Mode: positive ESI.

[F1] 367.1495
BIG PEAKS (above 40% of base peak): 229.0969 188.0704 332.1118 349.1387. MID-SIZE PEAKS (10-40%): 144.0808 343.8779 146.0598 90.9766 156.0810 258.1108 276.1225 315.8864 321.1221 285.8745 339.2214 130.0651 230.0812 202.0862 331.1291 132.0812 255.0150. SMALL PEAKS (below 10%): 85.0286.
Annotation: [M+H]+ of C17H22N2O7; probably 1-beta-D-Glucopyranosyl-L-tryptophan, NC(Cc1cn(C2OC(CO)C(O)C(O)C2O)c2ccccc12)C(=O)O or a near isomer. tR 0.8 min.
Chance of each structure for C17H22N2O7 [M+H]+: Tryptophan 2-C-mannoside, NC(Cc1c(C2OC(CO)C(O)C(O)C2O)[nH]c2ccccc12)C(=O)O (0.30) | 1-beta-D-Glucopyranosyl-L-tryptophan, NC(Cc1cn(C2OC(CO)C(O)C(O)C2O)c2ccccc12)C(=O)O (0.22) | O=C(O)C1Cc2c([nH]c3ccccc23)C(C(O)C(O)C(O)C(O)CO)N1 (0.03) | something else (0.45)
Peaks: 85.0286 = C4H5O2+ | 130.0651 = C9H8N+ | 132.0812 = C9H10N+ | 144.0808 = C10H10N+ | 146.0598 = C9H8NO+ | 156.0810 = C11H10N+ | 188.0704 = C11H10NO2+ | 202.0862 = C12H12NO2+ | 229.0969 = C13H13N2O2+ | 230.0812 = C13H12NO3+ | 258.1108 = C12H18O6+• | 276.1225 = C15H18NO4+ | 321.1221 = C16H19NO6+• | 331.1291 = C17H19N2O5+ | 332.1118 = C17H18NO6+ | 349.1387 = C17H21N2O6+

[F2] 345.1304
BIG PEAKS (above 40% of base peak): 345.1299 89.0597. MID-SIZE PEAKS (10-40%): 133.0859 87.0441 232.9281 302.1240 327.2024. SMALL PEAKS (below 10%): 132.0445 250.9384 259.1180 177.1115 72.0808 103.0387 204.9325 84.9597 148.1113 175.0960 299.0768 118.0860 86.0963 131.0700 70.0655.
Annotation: Mass differences fit HNCO to 302.1240. Small ions: 148.1113 C10H14N+, 118.0860 C5H12NO2+, 103.0387 C4H7O3+, 89.0597 C4H9O2+, 87.0441 C4H7O2+, 86.0963 C5H12N+, 72.0808 C4H10N+, 70.0655 C4H8N+. Tentative formulas, best first: C14H21N2O8+ (76% of fragment height). tR 0.8 min.

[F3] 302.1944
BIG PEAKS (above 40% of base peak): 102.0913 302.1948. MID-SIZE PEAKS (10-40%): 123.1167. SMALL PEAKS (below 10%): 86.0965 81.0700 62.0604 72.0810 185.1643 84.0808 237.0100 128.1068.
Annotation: [M+H]+ of C15H27NO5; best candidate, uncertain: CC1(C)CC(OC(=O)CCC(=O)O)CC(C)(C)N1CCO. tR 0.9 min.
Chance of each structure for C15H27NO5 [M+H]+: CC1(C)CC(OC(=O)CCC(=O)O)CC(C)(C)N1CCO (0.63) | CC1(C)CC(O)CC(C)(C)N1CCOC(=O)CCC(=O)O (0.05) | CCON1C(C)(C)CC(OC(=O)CCC(=O)O)CC1(C)C (0.04) | CC(O)N1C(C)(C)CC(OC(=O)CCC(=O)O)CC1(C)C (0.03) | something else (0.25)
Peaks: 62.0604 = C2H8NO+ | 72.0810 = C4H10N+ | 81.0700 = C6H9+ | 84.0808 = C5H10N+ | 86.0965 = C5H12N+ | 102.0913 = C5H12NO+ | 123.1167 = C9H15+ | 302.1948 = C15H28NO5+ (precursor)

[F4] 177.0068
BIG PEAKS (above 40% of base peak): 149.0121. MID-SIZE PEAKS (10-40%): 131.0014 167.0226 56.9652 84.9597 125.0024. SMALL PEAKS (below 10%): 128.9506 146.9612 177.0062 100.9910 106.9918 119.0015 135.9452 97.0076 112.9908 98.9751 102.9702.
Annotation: Reads as metal adduct ion. tR 0.9 min.

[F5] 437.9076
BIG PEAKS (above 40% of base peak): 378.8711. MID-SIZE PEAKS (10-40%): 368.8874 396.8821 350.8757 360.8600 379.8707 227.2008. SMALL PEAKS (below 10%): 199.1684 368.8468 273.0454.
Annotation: Reads as inorganic or metal-containing ion. tR 0.8 min.

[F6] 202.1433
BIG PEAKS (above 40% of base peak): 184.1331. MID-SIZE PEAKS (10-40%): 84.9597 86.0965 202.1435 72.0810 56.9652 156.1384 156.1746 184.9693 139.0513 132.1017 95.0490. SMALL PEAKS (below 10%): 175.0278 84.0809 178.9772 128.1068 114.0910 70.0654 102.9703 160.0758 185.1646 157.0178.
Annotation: Best ion formula, uncertain: C10H20NO3+. tR 0.8 min.
Peaks: 70.0654 = C4H8N+ | 72.0810 = C4H10N+ | 84.0809 = C5H10N+ | 86.0965 = C5H12N+ | 95.0490 = C6H7O+ | 114.0910 = C6H12NO+ | 128.1068 = C7H14NO+ | 132.1017 = C6H14NO2+ | 156.1384 = C9H18NO+ | 184.1331 = C10H18NO2+ | 202.1435 = C10H20NO3+ (precursor)

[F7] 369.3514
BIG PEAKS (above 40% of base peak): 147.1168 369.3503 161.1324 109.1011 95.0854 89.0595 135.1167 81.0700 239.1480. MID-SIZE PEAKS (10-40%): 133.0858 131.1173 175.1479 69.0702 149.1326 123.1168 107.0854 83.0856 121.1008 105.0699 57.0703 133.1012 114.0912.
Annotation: Small ions: 161.1324 C12H17+, 149.1326 C11H17+, 147.1168 C11H15+, 135.1167 C10H15+, 123.1168 C9H15+, 121.1008 C9H13+, 109.1011 C8H13+, 107.0854 C8H11+, 105.0699 C8H9+, 95.0854 C7H11+, 89.0595 C4H9O2+, 83.0856 C6H11+, 81.0700 C6H9+, 69.0702 C5H9+, 57.0703 C4H9+. tR 0.8 min.

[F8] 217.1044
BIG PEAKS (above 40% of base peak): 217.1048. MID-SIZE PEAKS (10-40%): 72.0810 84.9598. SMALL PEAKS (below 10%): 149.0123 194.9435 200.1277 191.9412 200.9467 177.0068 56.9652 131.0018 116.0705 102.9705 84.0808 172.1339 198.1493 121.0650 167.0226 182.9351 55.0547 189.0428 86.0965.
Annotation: Reads as inorganic or metal-containing ion. A better scan would help confirm this. tR 0.8 min.

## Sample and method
Species: Homo sapiens
Acquired on: Q Exactive
Study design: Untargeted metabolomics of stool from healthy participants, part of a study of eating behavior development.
Material: stool
Clinical group: healthy
Method: C18 RP-UHPLC, Q Exactive, positive mode
Extract: ethanol-water (9:1)
Title: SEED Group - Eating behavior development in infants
Tags: Metabolomics
MassIVE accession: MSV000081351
